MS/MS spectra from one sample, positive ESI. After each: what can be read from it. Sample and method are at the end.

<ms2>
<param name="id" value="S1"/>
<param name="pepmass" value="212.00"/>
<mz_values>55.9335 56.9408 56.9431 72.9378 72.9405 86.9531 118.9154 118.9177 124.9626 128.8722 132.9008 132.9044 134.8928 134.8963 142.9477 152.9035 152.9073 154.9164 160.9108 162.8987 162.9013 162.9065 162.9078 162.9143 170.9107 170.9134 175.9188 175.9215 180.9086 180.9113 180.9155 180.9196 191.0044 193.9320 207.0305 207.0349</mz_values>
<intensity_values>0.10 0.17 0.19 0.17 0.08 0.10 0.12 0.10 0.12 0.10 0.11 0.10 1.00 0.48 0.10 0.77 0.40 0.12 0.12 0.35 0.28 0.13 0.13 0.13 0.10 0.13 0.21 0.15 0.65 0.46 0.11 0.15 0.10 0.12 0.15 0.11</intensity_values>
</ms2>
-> Reads as inorganic or metal-containing ion. Estimated probability 0.80. RT = 23.4 min

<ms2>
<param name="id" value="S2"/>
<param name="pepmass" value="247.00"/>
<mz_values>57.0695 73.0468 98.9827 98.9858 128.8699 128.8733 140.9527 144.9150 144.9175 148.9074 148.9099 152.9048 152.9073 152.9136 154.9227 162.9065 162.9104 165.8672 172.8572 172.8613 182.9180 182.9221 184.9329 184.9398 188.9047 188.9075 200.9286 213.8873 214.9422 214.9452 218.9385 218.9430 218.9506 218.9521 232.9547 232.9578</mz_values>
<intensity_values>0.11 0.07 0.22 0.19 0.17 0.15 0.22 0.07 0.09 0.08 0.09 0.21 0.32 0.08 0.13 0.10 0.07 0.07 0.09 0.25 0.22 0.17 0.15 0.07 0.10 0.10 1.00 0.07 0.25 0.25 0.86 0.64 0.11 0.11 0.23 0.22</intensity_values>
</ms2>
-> Reads as inorganic or metal-containing ion. Estimated probability 0.80. RT = 23.4 min

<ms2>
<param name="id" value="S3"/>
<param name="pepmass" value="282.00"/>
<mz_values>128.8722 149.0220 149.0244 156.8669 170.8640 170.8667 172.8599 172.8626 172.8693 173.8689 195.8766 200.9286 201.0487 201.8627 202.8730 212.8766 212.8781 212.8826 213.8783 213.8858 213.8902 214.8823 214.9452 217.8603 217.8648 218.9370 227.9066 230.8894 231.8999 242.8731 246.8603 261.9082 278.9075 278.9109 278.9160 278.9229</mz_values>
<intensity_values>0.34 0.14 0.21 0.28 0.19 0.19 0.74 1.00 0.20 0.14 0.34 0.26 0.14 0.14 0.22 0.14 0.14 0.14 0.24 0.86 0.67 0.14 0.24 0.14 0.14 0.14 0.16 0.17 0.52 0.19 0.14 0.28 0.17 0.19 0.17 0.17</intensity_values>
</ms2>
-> Reads as inorganic or metal-containing ion. Estimated probability 0.80. RT = 23.4 min

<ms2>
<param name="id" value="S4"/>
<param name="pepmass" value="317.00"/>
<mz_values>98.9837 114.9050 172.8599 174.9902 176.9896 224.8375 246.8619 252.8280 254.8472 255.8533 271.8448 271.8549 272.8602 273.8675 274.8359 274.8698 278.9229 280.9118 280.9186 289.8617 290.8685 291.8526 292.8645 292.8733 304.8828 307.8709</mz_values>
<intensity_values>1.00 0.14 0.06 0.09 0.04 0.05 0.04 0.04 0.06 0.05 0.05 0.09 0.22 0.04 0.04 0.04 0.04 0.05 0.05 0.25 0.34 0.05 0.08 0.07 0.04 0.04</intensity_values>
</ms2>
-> Reads as inorganic or metal-containing ion. Estimated probability 0.65. RT = 23.4 min

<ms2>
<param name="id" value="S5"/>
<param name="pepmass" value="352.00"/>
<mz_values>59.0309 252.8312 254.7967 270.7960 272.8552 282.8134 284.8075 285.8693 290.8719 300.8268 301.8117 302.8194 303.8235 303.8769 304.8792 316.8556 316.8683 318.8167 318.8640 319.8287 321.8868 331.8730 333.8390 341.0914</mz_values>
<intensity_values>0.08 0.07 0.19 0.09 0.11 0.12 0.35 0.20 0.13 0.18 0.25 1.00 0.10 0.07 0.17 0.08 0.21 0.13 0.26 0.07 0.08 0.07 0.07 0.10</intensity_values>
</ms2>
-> Reads as inorganic or metal-containing ion. Estimated probability 0.80. RT = 23.4 min

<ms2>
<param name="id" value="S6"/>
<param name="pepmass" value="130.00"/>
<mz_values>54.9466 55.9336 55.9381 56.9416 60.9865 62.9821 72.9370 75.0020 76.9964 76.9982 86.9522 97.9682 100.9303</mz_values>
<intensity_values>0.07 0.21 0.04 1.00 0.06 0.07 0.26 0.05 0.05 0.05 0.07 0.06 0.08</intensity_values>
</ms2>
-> Reads as inorganic or metal-containing ion. Estimated probability 0.80. RT = 23.4 min

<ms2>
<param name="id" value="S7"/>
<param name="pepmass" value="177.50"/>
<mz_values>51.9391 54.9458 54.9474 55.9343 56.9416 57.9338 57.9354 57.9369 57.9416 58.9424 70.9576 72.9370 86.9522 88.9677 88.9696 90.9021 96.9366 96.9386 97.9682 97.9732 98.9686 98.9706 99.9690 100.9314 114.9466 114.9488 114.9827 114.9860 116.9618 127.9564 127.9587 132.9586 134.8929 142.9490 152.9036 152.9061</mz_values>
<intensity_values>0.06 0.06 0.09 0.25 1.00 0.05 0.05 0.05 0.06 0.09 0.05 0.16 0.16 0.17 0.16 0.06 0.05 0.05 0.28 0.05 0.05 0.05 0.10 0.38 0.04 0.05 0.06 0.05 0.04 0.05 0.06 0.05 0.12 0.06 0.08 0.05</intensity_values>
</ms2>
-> Reads as inorganic or metal-containing ion. Estimated probability 0.80. RT = 23.4 min

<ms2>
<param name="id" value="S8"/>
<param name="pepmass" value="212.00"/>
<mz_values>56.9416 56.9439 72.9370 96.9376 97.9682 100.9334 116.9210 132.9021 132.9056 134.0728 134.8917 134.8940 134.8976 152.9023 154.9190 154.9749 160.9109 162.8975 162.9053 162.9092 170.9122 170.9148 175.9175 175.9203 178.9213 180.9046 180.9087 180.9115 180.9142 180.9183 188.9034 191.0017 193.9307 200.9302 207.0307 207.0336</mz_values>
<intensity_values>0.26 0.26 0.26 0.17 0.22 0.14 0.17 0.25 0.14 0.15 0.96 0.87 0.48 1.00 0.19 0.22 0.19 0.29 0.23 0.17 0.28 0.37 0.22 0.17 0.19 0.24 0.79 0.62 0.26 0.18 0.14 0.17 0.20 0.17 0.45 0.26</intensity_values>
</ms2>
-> Reads as inorganic or metal-containing ion. Estimated probability 0.65. RT = 23.4 min

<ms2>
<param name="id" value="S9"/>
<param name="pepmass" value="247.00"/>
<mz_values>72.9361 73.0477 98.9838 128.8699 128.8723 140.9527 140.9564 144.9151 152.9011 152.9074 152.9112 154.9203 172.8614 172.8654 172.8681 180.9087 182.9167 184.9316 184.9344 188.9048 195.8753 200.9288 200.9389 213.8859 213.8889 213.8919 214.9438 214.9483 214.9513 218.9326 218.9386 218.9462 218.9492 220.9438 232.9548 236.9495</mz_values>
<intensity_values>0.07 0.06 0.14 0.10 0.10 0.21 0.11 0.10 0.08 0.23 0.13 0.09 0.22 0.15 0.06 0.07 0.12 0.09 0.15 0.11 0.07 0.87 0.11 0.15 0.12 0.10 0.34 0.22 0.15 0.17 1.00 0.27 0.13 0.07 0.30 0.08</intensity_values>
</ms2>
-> Reads as inorganic or metal-containing ion. Estimated probability 0.80. RT = 23.4 min

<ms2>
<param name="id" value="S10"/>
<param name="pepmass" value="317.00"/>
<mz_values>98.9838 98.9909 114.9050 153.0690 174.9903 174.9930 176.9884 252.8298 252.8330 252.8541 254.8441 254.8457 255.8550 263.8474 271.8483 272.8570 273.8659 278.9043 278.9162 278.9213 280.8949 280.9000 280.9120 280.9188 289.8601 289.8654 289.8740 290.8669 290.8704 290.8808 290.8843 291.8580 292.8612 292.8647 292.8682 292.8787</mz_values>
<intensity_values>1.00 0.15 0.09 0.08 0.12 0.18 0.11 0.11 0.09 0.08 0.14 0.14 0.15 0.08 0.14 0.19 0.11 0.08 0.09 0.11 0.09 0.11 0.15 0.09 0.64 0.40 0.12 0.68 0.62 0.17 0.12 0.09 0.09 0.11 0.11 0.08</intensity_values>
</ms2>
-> Reads as inorganic or metal-containing ion. Estimated probability 0.80. RT = 23.4 min

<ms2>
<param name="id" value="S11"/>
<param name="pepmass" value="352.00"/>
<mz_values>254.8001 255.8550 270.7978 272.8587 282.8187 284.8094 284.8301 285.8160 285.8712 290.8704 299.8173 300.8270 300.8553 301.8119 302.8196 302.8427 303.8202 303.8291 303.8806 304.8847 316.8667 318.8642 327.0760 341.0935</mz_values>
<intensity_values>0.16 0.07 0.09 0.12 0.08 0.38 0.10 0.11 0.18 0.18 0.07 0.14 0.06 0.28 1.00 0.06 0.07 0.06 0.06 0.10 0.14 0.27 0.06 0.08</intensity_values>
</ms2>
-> Reads as inorganic or metal-containing ion. Estimated probability 0.80. RT = 23.4 min

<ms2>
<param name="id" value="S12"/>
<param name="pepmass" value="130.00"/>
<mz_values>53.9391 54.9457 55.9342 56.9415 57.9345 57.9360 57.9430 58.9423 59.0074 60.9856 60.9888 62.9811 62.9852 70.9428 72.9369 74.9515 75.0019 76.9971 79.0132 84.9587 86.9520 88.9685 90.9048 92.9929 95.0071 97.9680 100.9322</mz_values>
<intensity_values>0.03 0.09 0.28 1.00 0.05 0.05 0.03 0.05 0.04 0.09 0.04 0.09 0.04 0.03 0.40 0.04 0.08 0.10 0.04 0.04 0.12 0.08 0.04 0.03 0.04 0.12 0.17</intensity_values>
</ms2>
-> Reads as inorganic or metal-containing ion. Estimated probability 0.80. RT = 23.4 min

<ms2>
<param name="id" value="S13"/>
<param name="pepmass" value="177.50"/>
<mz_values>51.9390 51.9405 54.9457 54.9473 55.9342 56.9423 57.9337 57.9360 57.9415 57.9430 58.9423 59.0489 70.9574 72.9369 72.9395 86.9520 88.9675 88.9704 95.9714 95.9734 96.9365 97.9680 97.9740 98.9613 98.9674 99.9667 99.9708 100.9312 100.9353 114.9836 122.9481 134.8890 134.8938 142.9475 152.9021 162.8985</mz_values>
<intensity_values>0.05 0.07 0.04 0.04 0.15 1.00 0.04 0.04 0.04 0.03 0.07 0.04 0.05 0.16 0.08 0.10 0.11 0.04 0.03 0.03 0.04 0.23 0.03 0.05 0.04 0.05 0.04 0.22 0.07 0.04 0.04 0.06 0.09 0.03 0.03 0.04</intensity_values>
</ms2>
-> Reads as inorganic or metal-containing ion. Estimated probability 0.80. RT = 23.4 min

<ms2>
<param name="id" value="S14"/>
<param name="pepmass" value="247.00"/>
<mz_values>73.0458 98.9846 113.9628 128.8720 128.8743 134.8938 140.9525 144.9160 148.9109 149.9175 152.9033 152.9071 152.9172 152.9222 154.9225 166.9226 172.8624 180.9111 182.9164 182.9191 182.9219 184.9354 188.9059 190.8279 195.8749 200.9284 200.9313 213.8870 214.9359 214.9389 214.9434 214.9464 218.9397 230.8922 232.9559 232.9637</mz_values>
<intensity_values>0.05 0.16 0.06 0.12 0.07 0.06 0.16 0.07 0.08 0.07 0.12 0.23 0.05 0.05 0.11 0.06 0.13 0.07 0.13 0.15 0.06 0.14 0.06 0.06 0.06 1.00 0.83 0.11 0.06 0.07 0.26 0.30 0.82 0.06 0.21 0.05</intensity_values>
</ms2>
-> Reads as inorganic or metal-containing ion. Estimated probability 0.80. RT = 23.4 min

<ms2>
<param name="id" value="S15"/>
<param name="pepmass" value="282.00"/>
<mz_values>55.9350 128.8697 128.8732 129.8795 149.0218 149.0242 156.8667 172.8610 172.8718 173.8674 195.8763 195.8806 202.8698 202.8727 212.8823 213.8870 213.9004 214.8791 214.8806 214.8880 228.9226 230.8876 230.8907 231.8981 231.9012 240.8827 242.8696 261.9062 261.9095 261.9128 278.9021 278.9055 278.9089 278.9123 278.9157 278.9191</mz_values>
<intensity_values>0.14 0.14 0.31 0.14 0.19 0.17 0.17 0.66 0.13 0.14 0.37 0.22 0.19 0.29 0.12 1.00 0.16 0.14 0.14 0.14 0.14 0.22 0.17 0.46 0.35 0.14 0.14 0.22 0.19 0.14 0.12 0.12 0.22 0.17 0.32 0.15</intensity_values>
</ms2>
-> Reads as inorganic or metal-containing ion. Estimated probability 0.80. RT = 23.4 min

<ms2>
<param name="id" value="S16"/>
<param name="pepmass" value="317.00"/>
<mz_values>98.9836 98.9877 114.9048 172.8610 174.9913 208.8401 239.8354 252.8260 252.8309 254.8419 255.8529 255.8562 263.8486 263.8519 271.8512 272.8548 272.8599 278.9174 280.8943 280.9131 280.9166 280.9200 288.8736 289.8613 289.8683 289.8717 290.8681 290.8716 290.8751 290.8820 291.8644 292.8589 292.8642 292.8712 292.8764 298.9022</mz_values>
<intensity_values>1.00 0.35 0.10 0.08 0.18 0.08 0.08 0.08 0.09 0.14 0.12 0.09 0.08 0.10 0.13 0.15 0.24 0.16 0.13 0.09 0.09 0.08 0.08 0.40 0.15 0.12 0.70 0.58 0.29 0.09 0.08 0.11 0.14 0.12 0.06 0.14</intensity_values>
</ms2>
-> Reads as inorganic or metal-containing ion. Estimated probability 0.80. RT = 23.4 min

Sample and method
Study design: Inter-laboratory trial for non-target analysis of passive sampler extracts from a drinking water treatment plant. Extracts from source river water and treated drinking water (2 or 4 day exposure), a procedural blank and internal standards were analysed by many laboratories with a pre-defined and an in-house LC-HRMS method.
Run type: blank
Method: in-house method, reversed-phase LC-HRMS
